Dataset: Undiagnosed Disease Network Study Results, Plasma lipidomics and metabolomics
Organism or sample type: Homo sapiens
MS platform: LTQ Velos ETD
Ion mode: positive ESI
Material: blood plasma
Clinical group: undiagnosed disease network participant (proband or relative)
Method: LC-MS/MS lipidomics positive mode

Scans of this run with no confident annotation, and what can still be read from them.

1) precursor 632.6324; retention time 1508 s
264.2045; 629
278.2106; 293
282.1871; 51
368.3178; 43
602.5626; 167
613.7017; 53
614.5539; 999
Ion formula probably C42H82NO2+. A better scan would help confirm this. Some main peaks are unassigned, so the spectrum may be mixed.

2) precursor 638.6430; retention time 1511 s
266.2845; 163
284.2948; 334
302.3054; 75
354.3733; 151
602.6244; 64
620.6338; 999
Losses from the precursor: H2O to 620.6338. Peaks explained: 620.6338 C41H82NO2+, 284.2948 C18H38NO+, 266.2845 C18H36N+. Probably Cer 41:0;O2, C41H83NO3, as [M+H]+.

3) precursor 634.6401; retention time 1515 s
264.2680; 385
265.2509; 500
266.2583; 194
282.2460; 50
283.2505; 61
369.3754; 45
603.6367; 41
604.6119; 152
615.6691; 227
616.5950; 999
Ion formula probably C42H82NO2+. The selected precursor is its M+2 isotope peak.

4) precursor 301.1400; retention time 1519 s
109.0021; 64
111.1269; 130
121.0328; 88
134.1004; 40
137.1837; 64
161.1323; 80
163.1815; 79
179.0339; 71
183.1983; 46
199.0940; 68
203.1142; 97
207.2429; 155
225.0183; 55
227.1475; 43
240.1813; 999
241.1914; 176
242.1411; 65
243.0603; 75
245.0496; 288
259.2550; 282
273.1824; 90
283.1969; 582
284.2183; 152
Ion formula probably C16H22NaO4+. A better scan would help confirm this.

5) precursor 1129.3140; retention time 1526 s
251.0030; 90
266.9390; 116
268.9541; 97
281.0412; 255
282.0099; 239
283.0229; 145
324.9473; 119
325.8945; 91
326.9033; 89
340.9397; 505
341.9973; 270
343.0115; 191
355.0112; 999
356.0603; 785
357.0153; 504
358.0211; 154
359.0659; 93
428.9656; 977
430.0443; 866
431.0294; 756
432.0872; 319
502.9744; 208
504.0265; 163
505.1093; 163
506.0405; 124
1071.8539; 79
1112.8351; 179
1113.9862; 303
Likely siloxane background ion. A better scan would help confirm this.

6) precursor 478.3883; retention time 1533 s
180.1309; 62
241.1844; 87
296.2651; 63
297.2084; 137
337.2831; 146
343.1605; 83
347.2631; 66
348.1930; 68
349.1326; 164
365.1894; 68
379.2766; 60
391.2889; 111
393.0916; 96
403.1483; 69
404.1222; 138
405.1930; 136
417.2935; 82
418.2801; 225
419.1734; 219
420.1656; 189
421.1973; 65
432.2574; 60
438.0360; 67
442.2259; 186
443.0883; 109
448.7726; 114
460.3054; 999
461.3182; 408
Ion formula probably C29H52NO4+. A better scan would help confirm this. Some main peaks are unassigned, so the spectrum may be mixed.

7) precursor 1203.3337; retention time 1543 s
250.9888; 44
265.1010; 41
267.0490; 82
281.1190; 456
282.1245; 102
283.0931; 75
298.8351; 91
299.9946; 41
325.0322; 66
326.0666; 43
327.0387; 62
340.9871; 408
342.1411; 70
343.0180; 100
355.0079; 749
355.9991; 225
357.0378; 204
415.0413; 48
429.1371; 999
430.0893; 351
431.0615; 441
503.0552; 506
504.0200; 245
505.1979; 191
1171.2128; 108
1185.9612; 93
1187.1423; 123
Likely siloxane background ion. A better scan would help confirm this.

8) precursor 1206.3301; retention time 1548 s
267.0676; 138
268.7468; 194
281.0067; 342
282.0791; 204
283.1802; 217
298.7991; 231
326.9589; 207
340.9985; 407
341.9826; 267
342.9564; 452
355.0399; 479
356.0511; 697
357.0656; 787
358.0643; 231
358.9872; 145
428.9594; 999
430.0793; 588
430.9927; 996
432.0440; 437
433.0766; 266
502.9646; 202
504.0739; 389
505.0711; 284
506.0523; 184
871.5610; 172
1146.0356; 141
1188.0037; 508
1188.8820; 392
Likely siloxane background ion. A better scan would help confirm this.

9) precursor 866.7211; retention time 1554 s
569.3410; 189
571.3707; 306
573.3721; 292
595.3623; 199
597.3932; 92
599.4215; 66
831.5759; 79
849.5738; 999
Ion formula probably C55H96NO6+. Some main peaks are unassigned, so the spectrum may be mixed.

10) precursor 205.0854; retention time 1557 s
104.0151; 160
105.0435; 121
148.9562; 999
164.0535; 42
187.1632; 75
Ion formula probably C12H13O3+. A better scan would help confirm this. Some main peaks are unassigned, so the spectrum may be mixed.

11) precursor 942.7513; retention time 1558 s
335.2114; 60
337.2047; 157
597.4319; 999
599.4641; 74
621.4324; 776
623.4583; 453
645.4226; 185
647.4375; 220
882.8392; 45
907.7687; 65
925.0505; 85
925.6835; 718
Ion formula probably C61H100NO6+.

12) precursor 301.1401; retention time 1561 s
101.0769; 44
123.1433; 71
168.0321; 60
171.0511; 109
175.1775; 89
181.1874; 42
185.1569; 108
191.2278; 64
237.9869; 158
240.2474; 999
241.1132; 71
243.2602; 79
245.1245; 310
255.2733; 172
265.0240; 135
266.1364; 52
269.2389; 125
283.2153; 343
Ion formula probably C16H22NaO4+. A better scan would help confirm this.

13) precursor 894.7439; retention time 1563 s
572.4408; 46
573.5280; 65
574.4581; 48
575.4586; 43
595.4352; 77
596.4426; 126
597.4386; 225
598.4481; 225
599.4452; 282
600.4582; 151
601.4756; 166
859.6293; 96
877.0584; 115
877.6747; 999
Ion formula probably C57H98NO6+. The selected precursor is its M+2 isotope peak.

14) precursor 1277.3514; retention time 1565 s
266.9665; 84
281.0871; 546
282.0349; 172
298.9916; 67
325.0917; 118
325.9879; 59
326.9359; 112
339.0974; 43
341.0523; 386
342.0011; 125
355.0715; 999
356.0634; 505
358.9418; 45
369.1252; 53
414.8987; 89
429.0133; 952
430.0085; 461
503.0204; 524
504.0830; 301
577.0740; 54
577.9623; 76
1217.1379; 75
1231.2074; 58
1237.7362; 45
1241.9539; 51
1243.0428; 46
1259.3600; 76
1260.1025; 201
Likely siloxane background ion. A better scan would help confirm this.

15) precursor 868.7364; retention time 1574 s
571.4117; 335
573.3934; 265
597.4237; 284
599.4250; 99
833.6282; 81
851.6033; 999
The ion is C55H98NO6+. A better scan would help confirm this. Some main peaks are unassigned, so the spectrum may be mixed.

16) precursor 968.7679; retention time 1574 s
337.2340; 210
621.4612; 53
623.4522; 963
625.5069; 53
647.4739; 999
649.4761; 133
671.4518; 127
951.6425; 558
Ion formula probably C63H102NO6+. Some main peaks are unassigned, so the spectrum may be mixed.

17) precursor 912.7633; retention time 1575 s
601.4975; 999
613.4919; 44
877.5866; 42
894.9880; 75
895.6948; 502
Ion formula probably C57H102NO7+. The call may need more than this one scan. Some main peaks are unassigned, so the spectrum may be mixed.

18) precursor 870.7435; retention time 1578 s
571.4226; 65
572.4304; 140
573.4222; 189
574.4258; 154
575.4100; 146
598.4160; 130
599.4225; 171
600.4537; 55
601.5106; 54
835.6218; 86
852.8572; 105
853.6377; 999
The ion is C55H98NO6+. The selected precursor is its M+2 isotope peak.

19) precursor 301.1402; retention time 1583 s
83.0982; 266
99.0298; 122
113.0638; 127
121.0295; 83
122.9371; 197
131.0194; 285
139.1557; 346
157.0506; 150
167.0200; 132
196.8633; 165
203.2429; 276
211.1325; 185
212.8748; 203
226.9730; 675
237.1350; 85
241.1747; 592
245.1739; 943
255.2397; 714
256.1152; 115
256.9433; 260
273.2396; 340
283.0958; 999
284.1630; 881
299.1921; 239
Ion formula probably C16H22NaO4+. A better scan would help confirm this.
